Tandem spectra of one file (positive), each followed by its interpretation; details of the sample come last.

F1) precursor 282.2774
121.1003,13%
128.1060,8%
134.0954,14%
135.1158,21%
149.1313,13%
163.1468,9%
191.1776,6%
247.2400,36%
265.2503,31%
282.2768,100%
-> Main product ions: 265.2503 C18H33O+, 247.2400 C18H31+. Tentatively the lipid FA 18:1 amide (C18H35NO, [M+H]+). It comes off at 651 s.

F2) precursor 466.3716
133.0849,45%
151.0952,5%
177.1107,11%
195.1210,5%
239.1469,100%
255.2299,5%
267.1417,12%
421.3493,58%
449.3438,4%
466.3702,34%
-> Fragments: 421.3493 C23H49O6+, 267.1417 C11H23O7+, 239.1469 C10H23O6+. C24H52NO7+; most likely C24H48O7 as [M+NH4]+. No structure assigned. It comes off at 652 s.

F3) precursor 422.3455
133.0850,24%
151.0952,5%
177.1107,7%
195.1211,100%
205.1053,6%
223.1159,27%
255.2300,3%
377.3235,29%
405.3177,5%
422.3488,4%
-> Fragment formulas: 405.3177 C22H45O6+, 377.3235 C21H45O5+, 223.1159 C9H19O6+, 205.1053 C9H17O5+, 195.1211 C8H19O5+, 151.0952 C6H15O4+. Best ion formula, uncertain: C22H48NO6+. It comes off at 652 s.

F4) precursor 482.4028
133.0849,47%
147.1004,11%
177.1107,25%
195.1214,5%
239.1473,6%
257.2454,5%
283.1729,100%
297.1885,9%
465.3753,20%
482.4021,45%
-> Peaks explained: 465.3753 C25H53O7+, 297.1885 C13H29O7+, 283.1729 C12H27O7+, 239.1473 C10H23O6+, 195.1214 C8H19O5+, 147.1004 C7H15O3+. C25H56NO7+; most likely C25H52O7 as [M+NH4]+. No structure assigned. It comes off at 653 s.
Possible structures for C25H52O7 [M+NH4]+ (probability): CCCCCCCCCCCCCOCCOCCOCCOCCOCCOCCO (24%); CCCCCCCCCCCC(C)OCCOCCOCCOCCOCCOCCO (in silico) (8%); other (68%)

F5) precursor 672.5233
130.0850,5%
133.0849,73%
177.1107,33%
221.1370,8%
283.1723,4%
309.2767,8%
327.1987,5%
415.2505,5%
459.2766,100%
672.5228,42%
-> Main product ions: 459.2766 C20H43O11+, 133.0849 C6H13O3+. Best ion formula, uncertain: C34H74NO11+. It comes off at 654 s.

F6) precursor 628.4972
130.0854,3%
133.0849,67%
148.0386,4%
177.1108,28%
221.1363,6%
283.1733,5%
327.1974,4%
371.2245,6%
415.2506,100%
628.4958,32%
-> Fragments: 415.2506 C18H39O10+, 371.2245 C16H35O9+, 283.1733 C12H27O7+, 221.1363 C10H21O5+, 177.1108 C8H17O4+, 133.0849 C6H13O3+. C32H70NO10+; most likely C32H66O10 as [M+NH4]+. No structure assigned. Likely class: Organooxygen compounds. It comes off at 655 s.
Possible structures for C32H66O10 [M+NH4]+ (probability): CCCCCCCCCCCCCCOCCOCCOCCOCCOCCOCCOCCOCCOCCO (51%); other (49%)

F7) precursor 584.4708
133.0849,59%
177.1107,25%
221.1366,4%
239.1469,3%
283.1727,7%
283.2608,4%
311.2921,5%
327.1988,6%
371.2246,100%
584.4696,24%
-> Fragments: 371.2246 C16H35O9+, 283.1727 C12H27O7+, 177.1107 C8H17O4+, 133.0849 C6H13O3+. Best ion formula, uncertain: C30H66NO9+. Likely class: Organooxygen compounds. It comes off at 655 s.
Possible structures for C30H62O9 [M+NH4]+ (probability): CCCCCCCCCCCCCCOCCOCCOCCOCCOCCOCCOCCOCCO (47%); other (53%)

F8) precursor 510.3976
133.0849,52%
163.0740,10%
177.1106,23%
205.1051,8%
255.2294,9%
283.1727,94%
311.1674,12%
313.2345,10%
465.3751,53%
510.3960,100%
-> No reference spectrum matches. Ranked ion formulas (unconfirmed): C26H56NO8+ (score 0.42, explains 92%). Precursor loses CH3NO to 465.3751. By mass alone: 133.0849 C6H13O3+. It comes off at 656 s.

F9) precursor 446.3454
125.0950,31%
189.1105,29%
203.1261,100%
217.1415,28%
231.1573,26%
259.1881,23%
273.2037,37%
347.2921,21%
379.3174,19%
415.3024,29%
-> Fragments: 273.2037 C15H29O4+, 203.1261 C10H19O4+, 125.0950 C8H13O+. C24H48NO6+; most likely C24H44O6 as [M+NH4]+. No structure assigned. It comes off at 657 s.

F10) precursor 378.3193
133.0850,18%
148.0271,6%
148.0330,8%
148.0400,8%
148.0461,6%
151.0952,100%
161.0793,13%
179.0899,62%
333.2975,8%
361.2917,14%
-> C20H44NO5+; most likely C20H40O5 as [M+NH4]+. No structure assigned. It comes off at 657 s.

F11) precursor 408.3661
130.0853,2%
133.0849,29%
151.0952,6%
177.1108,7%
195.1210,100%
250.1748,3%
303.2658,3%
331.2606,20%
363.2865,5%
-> Peaks explained: 195.1210 C8H19O5+, 151.0952 C6H15O4+. C22H50NO5+; most likely C22H46O5 as [M+NH4]+. No structure assigned. Likely class: Organooxygen compounds. It comes off at 659 s.
Possible structures for C22H46O5 [M+NH4]+ (probability): 2-[2-[2-(2-tetradecoxyethoxy)ethoxy]ethoxy]ethanol, CCCCCCCCCCCCCCOCCOCCOCCOCCO (47%); CCCCCCCCCCC(C)CCOCCOCCOCCOCCO (in silico) (3%); other (50%)

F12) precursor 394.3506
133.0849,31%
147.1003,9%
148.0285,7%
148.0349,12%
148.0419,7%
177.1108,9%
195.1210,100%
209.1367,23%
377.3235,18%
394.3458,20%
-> Fragment formulas: 377.3235 C21H45O5+, 209.1367 C9H21O5+, 195.1210 C8H19O5+, 147.1003 C7H15O3+. C21H48NO5+; most likely C21H44O5 as [M+NH4]+. No structure assigned. Likely class: Organooxygen compounds. It comes off at 659 s.
Possible structures for C21H44O5 [M+NH4]+ (probability): 2-[2-[2-(2-tridecoxyethoxy)ethoxy]ethoxy]ethanol, CCCCCCCCCCCCCOCCOCCOCCOCCO (38%); other (62%)

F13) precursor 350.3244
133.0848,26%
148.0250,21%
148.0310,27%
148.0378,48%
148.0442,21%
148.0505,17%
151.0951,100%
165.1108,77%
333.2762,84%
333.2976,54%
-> Fragment formulas: 165.1108 C7H17O4+, 151.0951 C6H15O4+. C19H44NO4+; most likely C19H40O4 as [M+NH4]+. No structure assigned. It comes off at 663 s.

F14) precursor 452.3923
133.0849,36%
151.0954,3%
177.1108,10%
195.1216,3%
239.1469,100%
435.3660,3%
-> Tentatively CCCCCCCCCCCCCCOCCOCCOCCOCCOCCO or a related isomer (C24H50O6, [M+NH4]+). Likely class: Organooxygen compounds. It comes off at 664 s.
Possible structures for C24H50O6 [M+NH4]+ (probability): CCCCCCCCCCCCCCOCCOCCOCCOCCOCCO (43%); CCCCCCCCCCCCC(C)OCCOCCOCCOCCOCCO (in silico) (5%); other (52%)

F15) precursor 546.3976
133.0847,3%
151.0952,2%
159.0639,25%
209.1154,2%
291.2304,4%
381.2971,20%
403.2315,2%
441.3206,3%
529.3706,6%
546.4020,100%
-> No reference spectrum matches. Ranked ion formulas (unconfirmed): C29H56NO8+ (score 0.51, explains 79%). The first would be C29H52O8 as [M+NH4]+. If C29H56NO8+: fragments: 381.2971 C23H41O4+, 159.0639 C7H11O4+. Precursor loses NH3 to 529.3706. It comes off at 667 s.

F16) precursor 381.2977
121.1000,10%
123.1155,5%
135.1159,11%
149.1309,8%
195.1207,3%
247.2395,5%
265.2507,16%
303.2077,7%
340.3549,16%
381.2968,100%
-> Best ion formula, uncertain: C23H41O4+. It comes off at 667 s.

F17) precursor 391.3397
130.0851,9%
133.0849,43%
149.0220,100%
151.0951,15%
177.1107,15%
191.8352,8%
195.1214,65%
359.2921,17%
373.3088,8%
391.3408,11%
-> Fragments: 195.1214 C8H19O5+, 151.0951 C6H15O4+. C22H47O5+; most likely C22H46O5 as [M+H]+. No structure assigned. It comes off at 669 s.
Possible structures for C22H46O5 [M+H]+ (probability): 2-[2-[2-(2-tetradecoxyethoxy)ethoxy]ethoxy]ethanol, CCCCCCCCCCCCCCOCCOCCOCCOCCO (46%); 2-[2-[2-(2-tetradecan-6-yloxyethoxy)ethoxy]ethoxy]ethanol, CCCCCCCCC(CCCCC)OCCOCCOCCOCCO (8%); 2-[2-[2-(2-tetradecan-4-yloxyethoxy)ethoxy]ethoxy]ethanol, CCCCCCCCCCC(CCC)OCCOCCOCCOCCO (5%); 2-[2-[2-(2-tetradecan-7-yloxyethoxy)ethoxy]ethoxy]ethanol, CCCCCCCC(CCCCCC)OCCOCCOCCOCCO (5%); other (36%)

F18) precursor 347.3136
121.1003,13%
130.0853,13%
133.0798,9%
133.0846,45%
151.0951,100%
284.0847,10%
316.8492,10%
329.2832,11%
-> Fragment formulas: 151.0951 C6H15O4+, 121.1003 C9H13+. Best ion formula, uncertain: C20H43O4+. It comes off at 669 s.
Possible structures for C20H42O4 [M+H]+ (probability): 2-[2-(2-tetradecoxyethoxy)ethoxy]ethanol, CCCCCCCCCCCCCCOCCOCCOCCO (43%); 2-[2-(2-tetradecan-2-yloxyethoxy)ethoxy]ethanol, CCCCCCCCCCCCC(C)OCCOCCOCCO (5%); other (52%)

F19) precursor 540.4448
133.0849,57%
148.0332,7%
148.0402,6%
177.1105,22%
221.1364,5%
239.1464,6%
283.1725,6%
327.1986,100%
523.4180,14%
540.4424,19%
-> Main product ions: 523.4180 C28H59O8+, 327.1986 C14H31O8+, 283.1725 C12H27O7+. C28H62NO8+; most likely C28H58O8 as [M+NH4]+. No structure assigned. It comes off at 669 s.
Possible structures for C28H58O8 [M+NH4]+ (probability): CCCCCCCCCCCCCCOCCOCCOCCOCCOCCOCCOCCO (26%); CCCCCCCCCCCCC(C)OCCOCCOCCOCCOCCOCCOCCO (in silico) (6%); other (68%)

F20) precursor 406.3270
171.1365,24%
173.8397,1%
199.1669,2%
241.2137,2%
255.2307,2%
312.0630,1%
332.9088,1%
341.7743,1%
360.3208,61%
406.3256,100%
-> Fragments: 360.3208 C22H43NNaO+, 171.1365 C10H19O2+. Best ion formula, uncertain: C23H45NNaO3+. It comes off at 670 s.
Possible structures for C23H45NO3 [M+Na]+ (probability): Serinolamide A, CCCCCCCCCCCCCC=CCCC(=O)N(C)C(CO)COC (13%); other (87%)

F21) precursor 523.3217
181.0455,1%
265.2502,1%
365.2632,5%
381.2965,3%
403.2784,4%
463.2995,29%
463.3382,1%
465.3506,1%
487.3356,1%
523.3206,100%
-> Fragments: 463.2995 C25H44NaO6+, 403.2784 C23H40NaO4+, 381.2965 C23H41O4+, 365.2632 C20H38NaO4+. C27H48NaO8+; most likely C27H48O8 as [M+Na]+. No structure assigned. It comes off at 672 s.
Possible structures for C27H48O8 [M+Na]+ (probability): 2,3-diacetyloxypropyl 12-acetyloxyoctadecanoate, CCCCCCC(CCCCCCCCCCC(=O)OCC(COC(C)=O)OC(C)=O)OC(C)=O (30%); 1,3-diacetyloxypropan-2-yl 12-acetyloxyoctadecanoate, CCCCCCC(CCCCCCCCCCC(=O)OC(COC(C)=O)COC(C)=O)OC(C)=O (13%); CCCCCCCC(CCCCCCCCCC(=O)OCC(COC(C)=O)OC(C)=O)OC(C)=O (10%); 2,3-diacetyloxypropyl 10-acetyloxyoctadecanoate, CCCCCCCCC(CCCCCCCCC(=O)OCC(COC(C)=O)OC(C)=O)OC(C)=O (5%); 2,3-diacetyloxypropyl 3-acetyloxyoctadecanoate, CCCCCCCCCCCCCCCC(CC(=O)OCC(COC(C)=O)OC(C)=O)OC(C)=O (4%); other (38%)

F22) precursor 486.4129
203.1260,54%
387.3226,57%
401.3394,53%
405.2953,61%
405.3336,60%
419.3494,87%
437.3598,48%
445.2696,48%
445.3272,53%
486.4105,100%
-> Fragments: 419.3494 C27H47O3+, 405.3336 C26H45O3+. Best ion formula, uncertain: C28H56NO5+. It comes off at 673 s.

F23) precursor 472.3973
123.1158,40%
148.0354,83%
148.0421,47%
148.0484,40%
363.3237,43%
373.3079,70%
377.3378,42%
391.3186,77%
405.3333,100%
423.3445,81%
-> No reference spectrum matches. Formula: undetermined. By mass alone: 123.1158 C9H15+. It comes off at 673 s.

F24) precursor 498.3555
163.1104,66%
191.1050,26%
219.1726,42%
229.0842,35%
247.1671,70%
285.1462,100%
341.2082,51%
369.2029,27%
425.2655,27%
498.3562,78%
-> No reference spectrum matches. Ranked ion formulas (unconfirmed): C31H48NO4+ (score 0.83, explains 88%). If C31H48NO4+: assigned ions: 341.2082 C22H29O3+, 285.1462 C18H21O3+, 247.1671 C16H23O2+, 163.1104 C11H15O+. It comes off at 676 s.

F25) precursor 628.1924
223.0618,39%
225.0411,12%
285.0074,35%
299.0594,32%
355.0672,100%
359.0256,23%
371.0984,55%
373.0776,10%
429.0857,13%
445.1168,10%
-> Likely siloxane background ion. It comes off at 680 s.

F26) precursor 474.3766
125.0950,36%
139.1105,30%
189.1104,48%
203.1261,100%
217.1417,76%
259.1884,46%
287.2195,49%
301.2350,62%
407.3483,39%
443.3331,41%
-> Peaks explained: 217.1417 C11H21O4+, 203.1261 C10H19O4+. Best ion formula, uncertain: C26H52NO6+. It comes off at 680 s.

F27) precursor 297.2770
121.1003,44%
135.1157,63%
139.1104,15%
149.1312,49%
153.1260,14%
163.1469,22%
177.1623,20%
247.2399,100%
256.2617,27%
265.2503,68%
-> Main product ions: 265.2503 C18H33O+, 247.2399 C18H31+, 149.1312 C11H17+, 135.1157 C10H15+. C19H37O2+; most likely C19H36O2 as [M+H]+. No structure assigned. Likely class: Fatty Acyls. It comes off at 682 s.

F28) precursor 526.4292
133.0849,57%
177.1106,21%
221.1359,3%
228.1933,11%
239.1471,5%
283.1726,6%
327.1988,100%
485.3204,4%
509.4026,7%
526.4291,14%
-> C27H60NO8+; most likely C27H56O8 as [M+NH4]+. No structure assigned. Likely class: Organooxygen compounds. It comes off at 682 s.

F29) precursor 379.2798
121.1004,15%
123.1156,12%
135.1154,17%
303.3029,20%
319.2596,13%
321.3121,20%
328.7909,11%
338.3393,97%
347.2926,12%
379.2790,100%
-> Best ion formula, uncertain: C21H40NaO4+. This ion alone may not settle the call. It comes off at 683 s.

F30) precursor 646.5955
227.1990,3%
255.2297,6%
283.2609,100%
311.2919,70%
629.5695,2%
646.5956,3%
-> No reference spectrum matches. Ranked ion formulas (unconfirmed): C38H80NO6+ (score 0.22, explains 94%). It comes off at 688 s.

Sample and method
Listed for the study as a whole: Synechococcus, environmental samples
MS platform: Orbitrap Fusion
Preparation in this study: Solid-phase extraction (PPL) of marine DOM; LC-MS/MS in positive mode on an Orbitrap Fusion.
Method: positive mode MS2, Orbitrap Fusion
Material: marine DOM (PPL extract)
Data set: DOM Interlab-LCMS 2021 - lab20
Accession: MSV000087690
